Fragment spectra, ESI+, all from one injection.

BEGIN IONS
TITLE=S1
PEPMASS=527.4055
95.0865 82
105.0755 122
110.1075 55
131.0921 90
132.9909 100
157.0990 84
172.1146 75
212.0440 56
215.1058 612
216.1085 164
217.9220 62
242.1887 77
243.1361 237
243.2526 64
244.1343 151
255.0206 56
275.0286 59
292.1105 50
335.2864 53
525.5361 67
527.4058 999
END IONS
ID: Best ion formula, uncertain: C32H56NaO4+. This ion alone may not settle the call. Retention 689 s.

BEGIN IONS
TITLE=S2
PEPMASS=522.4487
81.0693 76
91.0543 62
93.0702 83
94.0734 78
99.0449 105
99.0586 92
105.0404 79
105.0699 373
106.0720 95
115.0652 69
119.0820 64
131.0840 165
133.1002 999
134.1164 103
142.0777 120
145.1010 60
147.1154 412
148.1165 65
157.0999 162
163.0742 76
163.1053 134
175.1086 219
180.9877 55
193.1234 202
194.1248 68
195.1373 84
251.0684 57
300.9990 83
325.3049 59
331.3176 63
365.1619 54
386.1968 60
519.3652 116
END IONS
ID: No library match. No confident formula. By mass alone: 157.0999 C12H13+, 145.1010 C11H13+, 134.1164 C6H16NO2+, 133.1002 C10H13+, 105.0699 C8H9+, 93.0702 C7H9+, 91.0543 C7H7+, 81.0693 C6H9+. Retention 689 s.

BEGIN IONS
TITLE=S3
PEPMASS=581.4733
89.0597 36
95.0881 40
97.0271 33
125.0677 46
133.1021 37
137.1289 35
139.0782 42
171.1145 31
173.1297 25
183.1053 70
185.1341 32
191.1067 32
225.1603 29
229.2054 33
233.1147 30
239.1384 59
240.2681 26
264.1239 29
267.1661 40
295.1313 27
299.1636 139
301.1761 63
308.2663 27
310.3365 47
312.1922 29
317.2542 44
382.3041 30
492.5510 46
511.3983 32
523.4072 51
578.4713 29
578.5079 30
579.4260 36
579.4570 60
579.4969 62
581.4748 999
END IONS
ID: Best ion formula, uncertain: C33H66NaO6+. This ion alone may not settle the call. Retention 689 s.

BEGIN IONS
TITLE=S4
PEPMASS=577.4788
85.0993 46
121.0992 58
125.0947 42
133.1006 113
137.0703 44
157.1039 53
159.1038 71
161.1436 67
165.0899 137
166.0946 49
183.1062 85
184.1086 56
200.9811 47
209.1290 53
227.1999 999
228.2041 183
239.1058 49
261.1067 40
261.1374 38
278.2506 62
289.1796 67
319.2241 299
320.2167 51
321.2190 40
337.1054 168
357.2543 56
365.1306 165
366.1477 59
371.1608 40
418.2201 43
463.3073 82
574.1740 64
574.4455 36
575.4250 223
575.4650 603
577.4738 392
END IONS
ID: Best ion formula, uncertain: C36H65O5+. A better scan would help confirm this. Retention 690 s.

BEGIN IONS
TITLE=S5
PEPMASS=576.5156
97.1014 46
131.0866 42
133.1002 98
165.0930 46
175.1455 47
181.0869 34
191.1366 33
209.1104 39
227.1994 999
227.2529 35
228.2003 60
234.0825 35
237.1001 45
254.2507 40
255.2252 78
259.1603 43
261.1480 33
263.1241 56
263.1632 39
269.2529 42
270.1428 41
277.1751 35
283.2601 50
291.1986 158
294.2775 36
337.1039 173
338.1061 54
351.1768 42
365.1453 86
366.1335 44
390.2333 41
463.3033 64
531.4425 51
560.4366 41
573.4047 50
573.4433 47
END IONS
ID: Ion C33H70NO6+, likely [M+NH4]+ of C33H66O6; structure open. Likely class: Fatty Acyls. A better scan would help confirm this. (p = 0.85). Retention 692 s.
Possible structures for C33H66O6 [M+NH4]+ (probability): 2-[2-[2-(2-tridecoxyethoxy)ethoxy]ethoxy]ethyl dodecanoate, CCCCCCCCCCCCCOCCOCCOCCOCCOC(=O)CCCCCCCCCCC, p=44%; not listed, p=56%
Peaks: 97.1014 = C7H13+; 133.1002 = C10H13+; 227.1994 = C14H27O2+

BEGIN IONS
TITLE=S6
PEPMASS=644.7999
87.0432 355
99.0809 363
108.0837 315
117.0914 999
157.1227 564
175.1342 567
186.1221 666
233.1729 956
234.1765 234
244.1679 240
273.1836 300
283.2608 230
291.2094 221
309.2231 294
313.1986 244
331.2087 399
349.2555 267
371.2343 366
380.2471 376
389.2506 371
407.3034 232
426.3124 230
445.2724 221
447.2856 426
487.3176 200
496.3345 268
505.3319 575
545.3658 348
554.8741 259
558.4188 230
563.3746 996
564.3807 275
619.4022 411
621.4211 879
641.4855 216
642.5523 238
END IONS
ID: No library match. No confident formula. By mass alone: 117.0914 C6H13O2+, 99.0809 C6H11O+, 87.0432 C4H7O2+. Retention 698 s.

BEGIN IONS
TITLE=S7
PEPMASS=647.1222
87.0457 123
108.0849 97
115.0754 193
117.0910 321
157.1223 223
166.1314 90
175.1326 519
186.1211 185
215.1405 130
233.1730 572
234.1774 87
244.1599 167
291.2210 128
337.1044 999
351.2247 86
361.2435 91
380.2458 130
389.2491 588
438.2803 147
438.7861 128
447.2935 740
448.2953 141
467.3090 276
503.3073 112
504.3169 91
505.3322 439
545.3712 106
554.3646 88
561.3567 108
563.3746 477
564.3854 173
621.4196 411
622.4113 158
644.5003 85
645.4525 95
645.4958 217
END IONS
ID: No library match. No confident formula. By mass alone: 157.1223 C9H17O2+, 117.0910 C6H13O2+, 115.0754 C6H11O2+. Retention 700 s.

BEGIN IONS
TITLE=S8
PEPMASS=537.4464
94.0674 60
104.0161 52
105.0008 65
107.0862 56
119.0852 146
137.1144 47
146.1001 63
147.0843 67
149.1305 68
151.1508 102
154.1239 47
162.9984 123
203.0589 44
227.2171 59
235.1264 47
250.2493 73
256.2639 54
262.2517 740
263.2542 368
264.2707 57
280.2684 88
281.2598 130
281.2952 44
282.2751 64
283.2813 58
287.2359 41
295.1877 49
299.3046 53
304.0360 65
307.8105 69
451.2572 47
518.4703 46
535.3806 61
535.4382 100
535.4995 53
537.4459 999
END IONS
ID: Best ion formula, uncertain: C31H62NaO5+. This ion alone may not settle the call. Some main peaks are unassigned, so the spectrum may be mixed. Retention 701 s.

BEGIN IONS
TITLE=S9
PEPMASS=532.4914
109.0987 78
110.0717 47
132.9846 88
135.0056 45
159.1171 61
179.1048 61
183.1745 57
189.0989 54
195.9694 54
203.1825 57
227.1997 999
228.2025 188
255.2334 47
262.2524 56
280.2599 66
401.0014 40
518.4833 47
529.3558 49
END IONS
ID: Ion C31H66NO5+, likely [M+NH4]+ of C31H62O5; structure open. A better scan would help confirm this. (p = 0.92). Retention 702 s.
Possible structures for C31H62O5 [M+NH4]+ (probability): 2-[2-(2-tridecoxyethoxy)ethoxy]ethyl dodecanoate, CCCCCCCCCCCCCOCCOCCOCCOC(=O)CCCCCCCCCCC, p=44%; not listed, p=56%
Peaks: 159.1171 = C12H15+; 183.1745 = C12H23O+; 227.1997 = C14H27O2+; 262.2524 = C18H32N+

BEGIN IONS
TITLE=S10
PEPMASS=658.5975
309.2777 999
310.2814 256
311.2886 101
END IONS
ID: Best ion formula, uncertain: C39H80NO6+. (p = 0.59). Retention 705 s.
Possible structures for C39H76O6 [M+NH4]+ (probability): CCCCCCCCC=CCCCCCCCC(=O)OCCOCCOCCOCCOCCCCCCCCCCCCC (in silico), p=15%; not listed, p=85%
Peaks: 309.2777 = C20H37O2+

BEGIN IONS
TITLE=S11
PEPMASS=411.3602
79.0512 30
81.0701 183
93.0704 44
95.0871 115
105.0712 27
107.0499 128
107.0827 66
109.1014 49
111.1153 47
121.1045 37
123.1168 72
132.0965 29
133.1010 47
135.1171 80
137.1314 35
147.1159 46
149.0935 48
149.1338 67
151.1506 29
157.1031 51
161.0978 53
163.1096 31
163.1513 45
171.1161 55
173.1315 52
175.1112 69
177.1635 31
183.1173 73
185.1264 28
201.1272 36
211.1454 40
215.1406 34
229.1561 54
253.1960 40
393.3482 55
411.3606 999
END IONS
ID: The ion is C29H47O+. Retention 706 s.

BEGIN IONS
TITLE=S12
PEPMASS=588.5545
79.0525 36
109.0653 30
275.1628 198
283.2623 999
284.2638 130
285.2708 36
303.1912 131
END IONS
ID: Ion C35H74NO5+, likely [M+NH4]+ of C35H70O5; structure open. (p = 0.85). Retention 706 s.
Possible structures for C35H70O5 [M+NH4]+ (probability): 2-[2-(2-tridecoxyethoxy)ethoxy]ethyl hexadecanoate, CCCCCCCCCCCCCCCC(=O)OCCOCCOCCOCCCCCCCCCCCCC, p=52%; not listed, p=48%
Peaks: 283.2623 = C18H35O2+

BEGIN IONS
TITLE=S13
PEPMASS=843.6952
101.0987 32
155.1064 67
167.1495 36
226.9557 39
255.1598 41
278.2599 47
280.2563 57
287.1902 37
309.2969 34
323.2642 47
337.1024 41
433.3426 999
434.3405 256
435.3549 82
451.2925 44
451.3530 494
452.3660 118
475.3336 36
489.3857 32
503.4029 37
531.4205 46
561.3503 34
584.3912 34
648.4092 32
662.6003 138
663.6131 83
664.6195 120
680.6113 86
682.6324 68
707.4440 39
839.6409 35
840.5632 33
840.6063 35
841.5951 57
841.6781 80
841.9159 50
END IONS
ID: Best ion formula, uncertain: C58H92NaO2+. (p = 0.85). Retention 708 s.
Peaks: 155.1064 = C9H15O2+; 433.3426 = C29H46NaO+; 451.3530 = C29H48NaO2+; 531.4205 = C37H55O2+; 662.6003 = C46H78O2+•

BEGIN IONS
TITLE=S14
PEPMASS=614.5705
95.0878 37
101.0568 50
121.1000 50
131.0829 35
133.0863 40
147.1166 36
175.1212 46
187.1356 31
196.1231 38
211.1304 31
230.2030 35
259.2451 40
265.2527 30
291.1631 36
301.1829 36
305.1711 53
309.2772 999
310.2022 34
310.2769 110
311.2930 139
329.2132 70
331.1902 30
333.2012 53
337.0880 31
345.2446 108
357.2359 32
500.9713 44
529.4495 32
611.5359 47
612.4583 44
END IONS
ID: Best ion formula, uncertain: C37H76NO5+. (p = 0.75). Retention 708 s.
Peaks: 121.1000 = C9H13+; 309.2772 = C20H37O2+; 311.2930 = C20H39O2+

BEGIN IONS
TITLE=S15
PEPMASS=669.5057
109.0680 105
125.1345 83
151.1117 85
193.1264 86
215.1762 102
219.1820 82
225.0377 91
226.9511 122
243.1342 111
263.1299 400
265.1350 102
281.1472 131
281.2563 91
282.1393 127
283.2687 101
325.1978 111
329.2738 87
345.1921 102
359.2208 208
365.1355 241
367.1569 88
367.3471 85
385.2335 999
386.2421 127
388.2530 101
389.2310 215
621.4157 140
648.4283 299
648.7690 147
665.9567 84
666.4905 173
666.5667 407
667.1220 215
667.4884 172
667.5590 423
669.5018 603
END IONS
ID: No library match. No confident formula. By mass alone: 151.1117 C10H15O+. Retention 710 s.

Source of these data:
Source: Homo sapiens
Instrument: maXis
Study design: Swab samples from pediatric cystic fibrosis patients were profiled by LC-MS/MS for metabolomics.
Method: maXis LC-MS/MS
Clinical group: pediatric cystic fibrosis
Title: Pediatric CF samples
